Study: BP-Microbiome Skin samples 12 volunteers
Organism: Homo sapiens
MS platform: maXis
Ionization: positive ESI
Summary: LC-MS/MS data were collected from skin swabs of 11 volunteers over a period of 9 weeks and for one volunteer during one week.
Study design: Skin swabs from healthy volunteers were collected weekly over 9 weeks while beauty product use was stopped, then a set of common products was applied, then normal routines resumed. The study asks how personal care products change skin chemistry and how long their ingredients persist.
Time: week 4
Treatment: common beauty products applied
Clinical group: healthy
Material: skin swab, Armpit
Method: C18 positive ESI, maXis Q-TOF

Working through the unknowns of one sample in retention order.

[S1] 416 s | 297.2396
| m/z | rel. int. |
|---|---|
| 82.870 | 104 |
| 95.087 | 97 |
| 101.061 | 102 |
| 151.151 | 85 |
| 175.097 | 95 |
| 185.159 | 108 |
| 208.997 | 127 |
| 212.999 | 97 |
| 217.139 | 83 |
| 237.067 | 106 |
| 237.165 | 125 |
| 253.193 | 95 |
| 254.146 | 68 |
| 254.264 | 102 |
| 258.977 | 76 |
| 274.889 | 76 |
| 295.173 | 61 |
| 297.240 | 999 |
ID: Best ion formula, uncertain: C18H33O3+. A better scan would help confirm this.

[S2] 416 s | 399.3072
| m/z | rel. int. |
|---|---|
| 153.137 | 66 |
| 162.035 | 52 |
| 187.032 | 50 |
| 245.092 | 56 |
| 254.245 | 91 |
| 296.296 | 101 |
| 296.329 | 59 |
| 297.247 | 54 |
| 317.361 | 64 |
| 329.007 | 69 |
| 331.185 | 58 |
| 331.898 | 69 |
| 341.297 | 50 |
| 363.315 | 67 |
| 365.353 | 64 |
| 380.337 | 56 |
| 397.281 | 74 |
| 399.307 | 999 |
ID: Best ion formula, uncertain: C21H44NaO5+. This ion alone may not settle the call.

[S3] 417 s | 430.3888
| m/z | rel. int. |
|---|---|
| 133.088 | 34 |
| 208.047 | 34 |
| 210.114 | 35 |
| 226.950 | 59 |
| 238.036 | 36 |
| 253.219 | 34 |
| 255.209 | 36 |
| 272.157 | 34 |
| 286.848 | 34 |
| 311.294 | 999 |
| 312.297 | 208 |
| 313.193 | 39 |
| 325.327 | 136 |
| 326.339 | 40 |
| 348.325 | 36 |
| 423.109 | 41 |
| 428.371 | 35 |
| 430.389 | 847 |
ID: [M]+ of C25H52NO4; a weak lead is bis(2-hydroxyethyl)-methyl-(2-octadecanoyloxyethyl)azanium, CCCCCCCCCCCCCCCCCC(=O)OCC[N+](C)(CCO)CCO or something close to it. A better scan would help confirm this. (p = 0.56).
Peaks: 311.294 C20H39O2+ (C5H13NO2 lost) | 326.339 C21H44NO+ (C4H8O3 lost) | 430.389 precursor
Candidates, with the chance of each: bis(2-hydroxyethyl)-methyl-(2-octadecanoyloxyethyl)azanium, CCCCCCCCCCCCCCCCCC(=O)OCC[N+](C)(CCO)CCO as [M]+ (56%) | 2-(2-prop-2-enoxyethoxy)ethyl octadecanoate, C=CCOCCOCCOC(=O)CCCCCCCCCCCCCCCCC as [M+NH4]+ (3%) | 2-[2-[2-(methylamino)ethoxy]ethoxy]ethyl octadecanoate, CCCCCCCCCCCCCCCCCC(=O)OCCOCCOCCNC as [M+H]+ (3%) | other (38%)

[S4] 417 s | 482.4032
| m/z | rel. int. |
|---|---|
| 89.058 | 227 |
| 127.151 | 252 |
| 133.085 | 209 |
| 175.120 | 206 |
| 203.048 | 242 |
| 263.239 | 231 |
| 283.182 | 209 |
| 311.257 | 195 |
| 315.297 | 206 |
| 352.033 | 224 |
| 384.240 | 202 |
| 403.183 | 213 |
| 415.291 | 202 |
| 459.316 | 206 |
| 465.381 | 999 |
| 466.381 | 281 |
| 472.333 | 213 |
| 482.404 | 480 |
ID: Ion formula C25H56NO7+; adduct and structure open. A better scan would help confirm this. Some main peaks are unassigned, so the spectrum may be mixed.

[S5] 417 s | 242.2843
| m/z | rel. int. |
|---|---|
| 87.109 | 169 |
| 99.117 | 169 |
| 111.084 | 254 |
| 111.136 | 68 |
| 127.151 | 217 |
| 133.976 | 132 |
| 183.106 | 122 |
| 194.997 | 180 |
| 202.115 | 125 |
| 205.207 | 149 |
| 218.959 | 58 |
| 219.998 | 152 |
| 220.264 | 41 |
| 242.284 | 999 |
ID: Best ion formula, uncertain: C16H36N+.

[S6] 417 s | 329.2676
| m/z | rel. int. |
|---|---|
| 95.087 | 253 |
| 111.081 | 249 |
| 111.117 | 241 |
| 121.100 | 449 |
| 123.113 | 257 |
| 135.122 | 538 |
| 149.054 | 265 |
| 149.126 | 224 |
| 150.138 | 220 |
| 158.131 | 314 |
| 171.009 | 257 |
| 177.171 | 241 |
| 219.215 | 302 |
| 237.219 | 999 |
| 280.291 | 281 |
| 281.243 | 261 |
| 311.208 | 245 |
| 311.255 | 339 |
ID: Likely the lipid MG 16:1 (C19H36O4, [M+H]+). Some main peaks are unassigned, so the spectrum may be mixed.

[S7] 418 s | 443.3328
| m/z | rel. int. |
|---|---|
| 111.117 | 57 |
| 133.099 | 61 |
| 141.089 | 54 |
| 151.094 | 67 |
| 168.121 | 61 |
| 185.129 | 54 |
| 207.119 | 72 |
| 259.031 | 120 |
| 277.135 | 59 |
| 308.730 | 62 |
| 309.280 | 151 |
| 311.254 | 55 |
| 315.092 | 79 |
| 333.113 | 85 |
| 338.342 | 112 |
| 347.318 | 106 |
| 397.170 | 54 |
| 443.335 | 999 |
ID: Ion formula C23H48NaO6+; adduct and structure open. This ion alone may not settle the call.

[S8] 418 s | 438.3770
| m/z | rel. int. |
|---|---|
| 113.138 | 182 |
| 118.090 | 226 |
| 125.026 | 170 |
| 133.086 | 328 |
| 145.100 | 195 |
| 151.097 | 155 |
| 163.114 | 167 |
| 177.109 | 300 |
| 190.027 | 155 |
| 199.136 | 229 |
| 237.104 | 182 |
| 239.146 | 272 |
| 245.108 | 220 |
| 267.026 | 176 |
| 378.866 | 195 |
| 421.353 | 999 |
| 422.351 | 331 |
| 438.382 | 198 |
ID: Ion formula C23H52NO6+; adduct and structure open. A better scan would help confirm this. Some main peaks are unassigned, so the spectrum may be mixed.

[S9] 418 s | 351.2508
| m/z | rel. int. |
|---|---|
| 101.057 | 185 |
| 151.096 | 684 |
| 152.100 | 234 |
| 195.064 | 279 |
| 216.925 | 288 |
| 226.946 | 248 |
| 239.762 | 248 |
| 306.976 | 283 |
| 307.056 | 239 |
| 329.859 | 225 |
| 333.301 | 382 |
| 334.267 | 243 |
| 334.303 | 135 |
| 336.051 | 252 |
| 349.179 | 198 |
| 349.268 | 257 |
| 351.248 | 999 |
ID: Ion formula C19H36NaO4+; adduct and structure open. This ion alone may not settle the call. Some main peaks are unassigned, so the spectrum may be mixed.

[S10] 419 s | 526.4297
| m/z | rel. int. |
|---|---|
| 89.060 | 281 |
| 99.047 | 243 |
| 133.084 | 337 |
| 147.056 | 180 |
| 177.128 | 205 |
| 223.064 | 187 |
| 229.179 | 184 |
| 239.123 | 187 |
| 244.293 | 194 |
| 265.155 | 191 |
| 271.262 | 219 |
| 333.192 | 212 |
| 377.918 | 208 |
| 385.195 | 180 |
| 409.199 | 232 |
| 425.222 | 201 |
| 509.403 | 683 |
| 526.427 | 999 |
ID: Best ion formula, uncertain: C27H60NO8+. A better scan would help confirm this. Some main peaks are unassigned, so the spectrum may be mixed.

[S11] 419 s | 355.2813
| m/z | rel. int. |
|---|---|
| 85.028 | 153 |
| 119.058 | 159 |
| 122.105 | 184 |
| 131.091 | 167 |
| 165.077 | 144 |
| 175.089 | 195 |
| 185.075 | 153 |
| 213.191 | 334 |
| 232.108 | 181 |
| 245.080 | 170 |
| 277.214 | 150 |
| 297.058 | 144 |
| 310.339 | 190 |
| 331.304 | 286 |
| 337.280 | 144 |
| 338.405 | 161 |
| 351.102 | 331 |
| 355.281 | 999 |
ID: Best ion formula, uncertain: C21H39O4+. A better scan would help confirm this. Some main peaks are unassigned, so the spectrum may be mixed.

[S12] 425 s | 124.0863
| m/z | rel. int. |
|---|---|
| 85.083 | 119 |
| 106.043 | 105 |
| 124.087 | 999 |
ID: Best ion formula, uncertain: C6H10N3+. A better scan would help confirm this.

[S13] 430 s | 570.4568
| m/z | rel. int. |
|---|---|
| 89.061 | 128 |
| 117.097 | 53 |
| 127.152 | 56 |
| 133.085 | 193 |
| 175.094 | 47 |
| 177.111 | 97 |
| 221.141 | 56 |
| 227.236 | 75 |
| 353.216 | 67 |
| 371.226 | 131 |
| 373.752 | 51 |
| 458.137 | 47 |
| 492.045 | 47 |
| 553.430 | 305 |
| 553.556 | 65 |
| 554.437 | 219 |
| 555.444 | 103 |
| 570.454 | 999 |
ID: Ion formula C29H64NO9+; adduct and structure open. A better scan would help confirm this.

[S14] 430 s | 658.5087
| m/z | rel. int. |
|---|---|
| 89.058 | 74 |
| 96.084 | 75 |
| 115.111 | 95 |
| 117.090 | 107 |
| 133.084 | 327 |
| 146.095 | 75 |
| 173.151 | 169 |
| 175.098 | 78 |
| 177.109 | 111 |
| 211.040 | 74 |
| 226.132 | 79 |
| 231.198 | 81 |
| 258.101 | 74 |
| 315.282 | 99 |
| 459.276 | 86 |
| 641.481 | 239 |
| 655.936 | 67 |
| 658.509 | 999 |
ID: Best ion formula, uncertain: C33H72NO11+.

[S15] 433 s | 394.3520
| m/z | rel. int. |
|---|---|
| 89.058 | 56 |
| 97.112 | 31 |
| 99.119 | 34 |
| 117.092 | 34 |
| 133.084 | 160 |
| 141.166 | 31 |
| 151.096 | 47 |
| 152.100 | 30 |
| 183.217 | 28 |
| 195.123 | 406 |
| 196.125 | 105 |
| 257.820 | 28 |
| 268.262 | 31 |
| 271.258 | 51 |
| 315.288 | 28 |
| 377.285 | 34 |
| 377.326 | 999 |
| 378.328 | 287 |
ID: Ion C21H48NO5+, likely [M+NH4]+ of C21H44O5; structure open. (p = 0.87).
Peaks: 151.096 C6H15O4+ | 195.123 C8H19O5+ (C13H29N lost) | 377.326 C21H45O5+ (NH3 lost)
Candidates for C21H44O5 [M+NH4]+, with the chance of each: 2-[2-[2-(2-tridecoxyethoxy)ethoxy]ethoxy]ethanol, CCCCCCCCCCCCCOCCOCCOCCOCCO (24%) | 2-[2-[2-[2-(11-methyldodecoxy)ethoxy]ethoxy]ethoxy]ethanol, CC(C)CCCCCCCCCCOCCOCCOCCOCCO (3%) | other (73%)

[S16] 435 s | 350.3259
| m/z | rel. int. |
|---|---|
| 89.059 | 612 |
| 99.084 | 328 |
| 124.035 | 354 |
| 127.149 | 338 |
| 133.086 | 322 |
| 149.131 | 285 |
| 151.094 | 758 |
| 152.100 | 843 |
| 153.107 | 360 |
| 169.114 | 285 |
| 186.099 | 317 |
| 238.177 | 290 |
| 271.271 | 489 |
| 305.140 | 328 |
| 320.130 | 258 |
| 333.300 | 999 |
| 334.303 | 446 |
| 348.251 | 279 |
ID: [M+NH4]+ of C19H40O4; a weak lead is 2-[2-(2-tridecoxyethoxy)ethoxy]ethanol, CCCCCCCCCCCCCOCCOCCOCCO or something close to it. Some main peaks are unassigned, so the spectrum may be mixed.

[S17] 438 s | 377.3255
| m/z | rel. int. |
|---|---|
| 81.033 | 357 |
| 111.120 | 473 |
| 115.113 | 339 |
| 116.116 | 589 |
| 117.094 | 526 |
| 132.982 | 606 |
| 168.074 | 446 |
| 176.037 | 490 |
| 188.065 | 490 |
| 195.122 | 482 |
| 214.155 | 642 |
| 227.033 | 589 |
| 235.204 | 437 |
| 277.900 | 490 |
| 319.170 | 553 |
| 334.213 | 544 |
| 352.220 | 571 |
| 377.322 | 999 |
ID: Best ion formula, uncertain: C21H45O5+. A better scan would help confirm this. Some main peaks are unassigned, so the spectrum may be mixed.

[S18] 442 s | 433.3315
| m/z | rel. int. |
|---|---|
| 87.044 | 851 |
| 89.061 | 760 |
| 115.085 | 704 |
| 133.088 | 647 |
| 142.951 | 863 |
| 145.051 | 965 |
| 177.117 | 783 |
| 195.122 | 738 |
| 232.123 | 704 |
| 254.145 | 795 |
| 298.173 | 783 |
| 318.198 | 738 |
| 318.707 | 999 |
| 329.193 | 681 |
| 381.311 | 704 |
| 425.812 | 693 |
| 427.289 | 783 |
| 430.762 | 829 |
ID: Best ion formula, uncertain: C27H45O4+. The call may need more than this one scan. Some main peaks are unassigned, so the spectrum may be mixed.

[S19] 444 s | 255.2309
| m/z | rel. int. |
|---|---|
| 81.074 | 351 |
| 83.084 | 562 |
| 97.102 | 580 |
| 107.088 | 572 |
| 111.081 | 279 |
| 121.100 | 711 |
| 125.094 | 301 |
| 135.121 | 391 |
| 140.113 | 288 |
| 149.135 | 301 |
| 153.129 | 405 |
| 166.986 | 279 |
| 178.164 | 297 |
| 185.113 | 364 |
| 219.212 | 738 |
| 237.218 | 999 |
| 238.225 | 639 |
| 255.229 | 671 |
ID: Ion formula C16H31O2+; adduct and structure open. Some main peaks are unassigned, so the spectrum may be mixed.

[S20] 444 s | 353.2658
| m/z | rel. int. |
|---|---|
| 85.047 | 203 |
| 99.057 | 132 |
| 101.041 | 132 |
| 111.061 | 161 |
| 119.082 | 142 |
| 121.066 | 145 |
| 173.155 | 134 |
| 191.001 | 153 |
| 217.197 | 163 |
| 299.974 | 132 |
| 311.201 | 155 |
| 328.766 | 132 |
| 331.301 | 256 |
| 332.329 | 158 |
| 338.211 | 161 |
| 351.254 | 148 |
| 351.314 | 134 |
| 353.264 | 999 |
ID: Ion formula C19H38NaO4+; adduct and structure open. This ion alone may not settle the call. Some main peaks are unassigned, so the spectrum may be mixed.

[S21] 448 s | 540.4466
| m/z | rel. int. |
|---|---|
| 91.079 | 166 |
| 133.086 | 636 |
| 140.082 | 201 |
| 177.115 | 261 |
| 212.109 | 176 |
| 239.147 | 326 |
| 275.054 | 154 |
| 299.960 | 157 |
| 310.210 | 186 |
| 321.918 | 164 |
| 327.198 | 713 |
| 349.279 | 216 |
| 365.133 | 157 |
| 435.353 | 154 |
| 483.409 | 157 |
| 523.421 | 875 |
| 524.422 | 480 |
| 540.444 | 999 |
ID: Best ion formula, uncertain: C28H62NO8+.

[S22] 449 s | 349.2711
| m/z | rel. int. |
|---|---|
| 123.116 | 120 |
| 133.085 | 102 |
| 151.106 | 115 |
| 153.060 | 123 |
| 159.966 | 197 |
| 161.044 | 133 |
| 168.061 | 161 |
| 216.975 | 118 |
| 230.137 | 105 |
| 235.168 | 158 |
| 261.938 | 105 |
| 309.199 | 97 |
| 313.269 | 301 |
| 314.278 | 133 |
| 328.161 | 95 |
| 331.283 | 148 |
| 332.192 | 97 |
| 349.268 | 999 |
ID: Best ion formula, uncertain: C20H38NaO3+. This ion alone may not settle the call.

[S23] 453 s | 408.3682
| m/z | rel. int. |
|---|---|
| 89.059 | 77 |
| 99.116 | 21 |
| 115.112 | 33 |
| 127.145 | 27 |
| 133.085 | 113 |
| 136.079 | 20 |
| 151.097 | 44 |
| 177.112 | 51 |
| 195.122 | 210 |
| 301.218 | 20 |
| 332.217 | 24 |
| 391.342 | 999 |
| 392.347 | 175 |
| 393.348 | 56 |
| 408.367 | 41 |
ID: [M+NH4]+ of C22H46O5; a weak lead is 2-[2-[2-(2-tetradecoxyethoxy)ethoxy]ethoxy]ethanol, CCCCCCCCCCCCCCOCCOCCOCCOCCO or something close to it. (p = 0.61).
Peaks: 151.097 C6H15O4+ | 195.122 C8H19O5+ | 391.342 C22H47O5+ (NH3 lost) | 408.367 precursor
Candidates for C22H46O5 [M+NH4]+, with the chance of each: 2-[2-[2-(2-tetradecoxyethoxy)ethoxy]ethoxy]ethanol, CCCCCCCCCCCCCCOCCOCCOCCOCCO (61%) | other (39%)

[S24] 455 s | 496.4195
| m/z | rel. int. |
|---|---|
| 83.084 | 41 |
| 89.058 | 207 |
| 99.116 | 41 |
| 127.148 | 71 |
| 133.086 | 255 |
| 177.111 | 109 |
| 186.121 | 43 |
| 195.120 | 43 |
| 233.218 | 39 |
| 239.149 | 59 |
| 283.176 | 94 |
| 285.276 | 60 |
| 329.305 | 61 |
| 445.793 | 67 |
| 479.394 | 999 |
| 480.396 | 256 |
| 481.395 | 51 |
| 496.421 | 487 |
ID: [M+NH4]+ of C26H54O7; a weak lead is 3,6,9,12,15,18-Hexaoxadotriacontan-1-ol, CCCCCCCCCCCCCCOCCOCCOCCOCCOCCOCCO or something close to it. Likely class: Organooxygen compounds. (p = 0.63).
Peaks: 99.116 C7H15+ | 127.148 C9H19+ | 239.149 C10H23O6+ | 283.176 C12H27O7+ | 479.394 C26H55O7+ (NH3 lost) | 496.421 precursor
Candidates for C26H54O7 [M+NH4]+, with the chance of each: 3,6,9,12,15,18-Hexaoxadotriacontan-1-ol, CCCCCCCCCCCCCCOCCOCCOCCOCCOCCOCCO (63%) | other (37%)

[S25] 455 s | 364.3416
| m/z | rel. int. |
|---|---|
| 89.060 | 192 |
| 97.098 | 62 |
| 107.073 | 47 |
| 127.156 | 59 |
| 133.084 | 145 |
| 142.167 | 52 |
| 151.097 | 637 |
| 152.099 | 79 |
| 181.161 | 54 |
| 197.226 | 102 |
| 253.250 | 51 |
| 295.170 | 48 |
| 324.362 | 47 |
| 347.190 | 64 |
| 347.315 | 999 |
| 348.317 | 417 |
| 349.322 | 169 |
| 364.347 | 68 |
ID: Best ion formula, uncertain: C20H46NO4+. A better scan would help confirm this. (p = 0.72).
Peaks: 151.097 C6H15O4+ | 197.226 C14H29+ (C6H17NO4 lost) | 253.250 C17H33O+ (C3H13NO3 lost) | 347.315 C20H43O4+ (NH3 lost)
Candidates for C20H42O4 [M+NH4]+, with the chance of each: 2-[2-(2-tetradecoxyethoxy)ethoxy]ethanol, CCCCCCCCCCCCCCOCCOCCOCCO (24%) | other (76%)
